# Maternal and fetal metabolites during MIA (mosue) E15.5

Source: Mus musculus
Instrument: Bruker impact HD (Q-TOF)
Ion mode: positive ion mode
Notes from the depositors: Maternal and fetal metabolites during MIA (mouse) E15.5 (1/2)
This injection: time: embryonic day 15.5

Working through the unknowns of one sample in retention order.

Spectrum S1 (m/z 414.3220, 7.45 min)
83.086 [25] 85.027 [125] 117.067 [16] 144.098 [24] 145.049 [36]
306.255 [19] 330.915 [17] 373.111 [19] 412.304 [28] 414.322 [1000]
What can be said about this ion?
Fragments with one fitting formula: 85.027 C4H5O2+. Tentative formulas, best first: C23H44NO5+ (score 0.17, explains 38%).

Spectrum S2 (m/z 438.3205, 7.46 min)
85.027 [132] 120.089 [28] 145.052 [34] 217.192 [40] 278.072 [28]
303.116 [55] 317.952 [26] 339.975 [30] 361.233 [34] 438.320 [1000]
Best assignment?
Best ion formula, uncertain: C25H44NO5+.

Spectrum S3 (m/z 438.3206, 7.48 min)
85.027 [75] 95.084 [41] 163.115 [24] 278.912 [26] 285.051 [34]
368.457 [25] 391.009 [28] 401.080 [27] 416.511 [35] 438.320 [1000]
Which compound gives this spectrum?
Best ion formula, uncertain: C25H44NO5+.

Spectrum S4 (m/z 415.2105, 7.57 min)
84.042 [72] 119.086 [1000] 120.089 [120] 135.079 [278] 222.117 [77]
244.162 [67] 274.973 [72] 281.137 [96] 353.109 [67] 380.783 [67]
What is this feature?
Ion C24H31O6+, likely [M+H]+ of C24H30O6; structure open.
Assigned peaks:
281.137 = C15H21O5+
135.079 = C9H11O+
119.086 = C9H11+

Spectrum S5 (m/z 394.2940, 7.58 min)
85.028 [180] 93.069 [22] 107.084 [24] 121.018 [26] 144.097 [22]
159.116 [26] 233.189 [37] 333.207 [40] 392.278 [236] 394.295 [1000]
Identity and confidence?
Best ion formula, uncertain: C23H40NO4+.

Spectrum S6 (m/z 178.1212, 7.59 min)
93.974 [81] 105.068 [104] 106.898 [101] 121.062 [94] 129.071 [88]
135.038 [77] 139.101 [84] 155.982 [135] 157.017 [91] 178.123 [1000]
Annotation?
Best ion formula, uncertain: C11H16NO+.

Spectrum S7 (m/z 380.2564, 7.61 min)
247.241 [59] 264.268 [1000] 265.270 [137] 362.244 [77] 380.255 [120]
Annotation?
The ion is C18H39NO5P+.

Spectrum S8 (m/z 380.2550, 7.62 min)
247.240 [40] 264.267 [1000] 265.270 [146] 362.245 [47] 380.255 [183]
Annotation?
The ion is C18H39NO5P+.

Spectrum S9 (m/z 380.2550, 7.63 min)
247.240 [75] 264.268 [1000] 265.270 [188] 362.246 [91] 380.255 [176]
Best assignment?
The ion is C18H39NO5P+.

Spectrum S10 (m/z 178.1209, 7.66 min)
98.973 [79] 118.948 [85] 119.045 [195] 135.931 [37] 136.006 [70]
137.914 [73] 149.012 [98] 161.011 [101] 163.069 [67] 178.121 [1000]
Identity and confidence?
The ion is C11H16NO+. This scan alone may not settle the call.

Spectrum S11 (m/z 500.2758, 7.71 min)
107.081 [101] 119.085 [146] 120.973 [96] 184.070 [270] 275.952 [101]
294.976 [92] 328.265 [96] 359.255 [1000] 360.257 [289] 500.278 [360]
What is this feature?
Best ion formula, uncertain: C25H43NO7P+. Class: Glycerophospholipids.
Assigned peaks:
500.278 = C25H43NO7P+ (precursor)
359.255 = C23H35O3+
184.070 = C5H15NO4P+
119.085 = C9H11+

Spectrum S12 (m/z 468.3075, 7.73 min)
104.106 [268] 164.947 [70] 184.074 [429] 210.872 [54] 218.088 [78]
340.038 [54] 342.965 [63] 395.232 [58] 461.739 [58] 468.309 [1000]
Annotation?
The ion is C22H47NO7P+.

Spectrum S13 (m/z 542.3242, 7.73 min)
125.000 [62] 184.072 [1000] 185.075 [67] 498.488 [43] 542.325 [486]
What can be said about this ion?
The ion is C28H49NO7P+. Class: Glycerophospholipids. This scan alone may not settle the call.
Assigned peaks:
542.325 = C28H49NO7P+ (precursor)
184.072 = C5H15NO4P+
125.000 = C2H6O4P+

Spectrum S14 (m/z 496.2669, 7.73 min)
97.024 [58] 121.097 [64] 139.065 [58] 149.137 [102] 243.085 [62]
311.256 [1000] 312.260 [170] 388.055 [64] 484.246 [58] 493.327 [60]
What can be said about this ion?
Best ion formula, uncertain: C22H43NO9P+. Class: Glycerophospholipids.
Assigned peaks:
311.256 = C19H35O3+
243.085 = C11H15O6+

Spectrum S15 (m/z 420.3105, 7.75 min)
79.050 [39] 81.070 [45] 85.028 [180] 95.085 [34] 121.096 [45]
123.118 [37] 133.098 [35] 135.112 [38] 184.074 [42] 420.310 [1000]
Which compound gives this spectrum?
Best ion formula, uncertain: C25H42NO4+.

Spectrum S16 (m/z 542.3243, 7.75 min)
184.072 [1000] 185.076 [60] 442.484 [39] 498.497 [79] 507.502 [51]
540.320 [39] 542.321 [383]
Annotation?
Ion C28H49NO7P+, likely [M+H]+ of C28H48NO7P; structure open. Class: Glycerophospholipids.
Assigned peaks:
542.321 = C28H49NO7P+ (precursor)
184.072 = C5H15NO4P+

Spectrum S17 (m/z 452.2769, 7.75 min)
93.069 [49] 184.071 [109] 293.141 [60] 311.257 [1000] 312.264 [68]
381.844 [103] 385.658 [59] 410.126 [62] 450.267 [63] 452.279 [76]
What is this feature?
Best ion formula, uncertain: C21H43NO7P+. Class: Glycerophospholipids.
Assigned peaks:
311.257 = C19H35O3+
184.071 = C5H15NO4P+
93.069 = C7H9+

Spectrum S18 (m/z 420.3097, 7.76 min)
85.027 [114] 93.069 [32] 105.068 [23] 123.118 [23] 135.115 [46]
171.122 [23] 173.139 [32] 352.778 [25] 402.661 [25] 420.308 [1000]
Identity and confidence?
Best ion formula, uncertain: C25H42NO4+.

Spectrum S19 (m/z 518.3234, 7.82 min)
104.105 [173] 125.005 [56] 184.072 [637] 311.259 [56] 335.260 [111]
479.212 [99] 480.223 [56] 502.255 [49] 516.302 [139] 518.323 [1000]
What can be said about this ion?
Likely the lipid LPC 18:3 (C26H48NO7P, [M+H]+).
Assigned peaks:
518.323 = C26H49NO7P+ (precursor)
184.072 = C5H15NO4P+

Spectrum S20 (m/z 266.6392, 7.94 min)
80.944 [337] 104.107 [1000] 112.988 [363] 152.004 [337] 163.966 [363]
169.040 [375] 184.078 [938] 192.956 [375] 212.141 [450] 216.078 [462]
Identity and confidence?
Unknown.

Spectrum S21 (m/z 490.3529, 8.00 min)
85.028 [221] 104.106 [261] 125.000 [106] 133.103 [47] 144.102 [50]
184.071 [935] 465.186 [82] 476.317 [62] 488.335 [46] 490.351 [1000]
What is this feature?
Fragments with one fitting formula: 104.106 C5H14NO+, 85.028 C4H5O2+. Commonly read as 104.106 (choline), though other structures fit.

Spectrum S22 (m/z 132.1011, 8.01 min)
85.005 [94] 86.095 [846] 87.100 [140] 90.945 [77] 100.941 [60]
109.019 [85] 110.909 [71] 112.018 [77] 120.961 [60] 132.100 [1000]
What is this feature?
[M+H]+ of C6H13NO2; a weak lead is Leucine, CC(C)CC(N)C(=O)O or something close to it. Class: Carboxylic acids and derivatives. This scan alone may not settle the call.
Assigned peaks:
132.100 = C6H14NO2+ (precursor)
86.095 = C5H12N+
Structure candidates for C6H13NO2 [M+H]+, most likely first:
Leucine, CC(C)CC(N)C(=O)O, p=0.51
Isoleucine, CCC(C)C(N)C(=O)O, p=0.06
something else, p=0.43

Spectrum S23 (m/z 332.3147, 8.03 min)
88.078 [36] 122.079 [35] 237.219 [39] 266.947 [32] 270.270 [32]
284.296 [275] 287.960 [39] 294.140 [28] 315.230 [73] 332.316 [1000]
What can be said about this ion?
Best ion formula, uncertain: C19H42NO3+.

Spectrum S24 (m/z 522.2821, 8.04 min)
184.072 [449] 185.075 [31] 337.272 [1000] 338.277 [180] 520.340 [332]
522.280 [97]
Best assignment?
A weak lead: LPS 18:2, C24H44NO9P, [M+H]+.
Assigned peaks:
522.280 = C24H45NO9P+ (precursor)
337.272 = C21H37O3+
184.072 = C5H15NO4P+

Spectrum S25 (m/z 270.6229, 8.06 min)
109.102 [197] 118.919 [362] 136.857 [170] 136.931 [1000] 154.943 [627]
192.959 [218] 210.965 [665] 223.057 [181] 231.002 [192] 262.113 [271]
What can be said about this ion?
Likely inorganic or metal-containing ion. This scan alone may not settle the call.

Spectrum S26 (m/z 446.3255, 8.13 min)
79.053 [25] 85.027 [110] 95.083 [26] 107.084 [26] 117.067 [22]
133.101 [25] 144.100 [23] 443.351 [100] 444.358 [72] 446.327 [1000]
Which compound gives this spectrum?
Best ion formula, uncertain: C27H44NO4+.

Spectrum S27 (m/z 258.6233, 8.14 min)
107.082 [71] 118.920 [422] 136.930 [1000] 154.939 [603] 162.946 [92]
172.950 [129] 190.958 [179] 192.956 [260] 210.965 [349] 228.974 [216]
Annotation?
Likely inorganic or metal-containing ion.

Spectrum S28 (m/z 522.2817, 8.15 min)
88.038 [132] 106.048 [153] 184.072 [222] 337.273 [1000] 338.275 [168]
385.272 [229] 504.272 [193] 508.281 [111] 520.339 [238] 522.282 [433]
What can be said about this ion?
A weak lead: LPS 18:2, C24H44NO9P, [M+H]+.
Assigned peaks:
522.282 = C24H45NO9P+ (precursor)
504.272 = C24H43NO8P+
337.273 = C21H37O3+
184.072 = C5H15NO4P+
106.048 = C3H8NO3+
88.038 = C3H6NO2+

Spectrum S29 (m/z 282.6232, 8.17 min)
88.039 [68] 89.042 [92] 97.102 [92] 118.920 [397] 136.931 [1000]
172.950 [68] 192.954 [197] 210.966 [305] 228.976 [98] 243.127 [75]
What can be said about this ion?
No annotation.

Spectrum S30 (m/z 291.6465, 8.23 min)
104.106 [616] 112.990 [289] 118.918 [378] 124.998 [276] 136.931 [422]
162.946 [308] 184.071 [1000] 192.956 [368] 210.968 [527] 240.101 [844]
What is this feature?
Unknown.

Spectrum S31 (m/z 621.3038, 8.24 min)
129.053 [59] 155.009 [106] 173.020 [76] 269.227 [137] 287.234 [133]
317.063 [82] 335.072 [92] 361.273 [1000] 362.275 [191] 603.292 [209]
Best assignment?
Likely the lipid LPI 20:4 (C29H49O12P, [M+H]+).
Assigned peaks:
603.292 = C29H48O11P+
361.273 = C23H37O3+
287.234 = C20H31O+
173.020 = C3H10O6P+
155.009 = C3H8O5P+
129.053 = C6H9O3+

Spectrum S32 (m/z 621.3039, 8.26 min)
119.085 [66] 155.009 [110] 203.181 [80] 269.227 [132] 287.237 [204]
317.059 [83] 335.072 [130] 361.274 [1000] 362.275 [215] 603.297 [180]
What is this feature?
Likely the lipid LPI 20:4 (C29H49O12P, [M+H]+).
Assigned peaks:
361.274 = C23H37O3+
155.009 = C3H8O5P+
119.085 = C9H11+

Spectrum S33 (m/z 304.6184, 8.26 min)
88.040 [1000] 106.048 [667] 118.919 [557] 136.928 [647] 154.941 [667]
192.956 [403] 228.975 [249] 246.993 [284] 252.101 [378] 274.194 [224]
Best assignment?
Fragments with one fitting formula: 88.040 C3H6NO2+.

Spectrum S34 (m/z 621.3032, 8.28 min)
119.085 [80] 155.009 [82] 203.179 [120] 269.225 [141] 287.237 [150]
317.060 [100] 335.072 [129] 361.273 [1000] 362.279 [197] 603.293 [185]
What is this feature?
Likely the lipid LPI 20:4 (C29H49O12P, [M+H]+).
Assigned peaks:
361.273 = C23H37O3+
287.237 = C20H31O+
269.225 = C20H29+
203.179 = C15H23+
155.009 = C3H8O5P+
119.085 = C9H11+
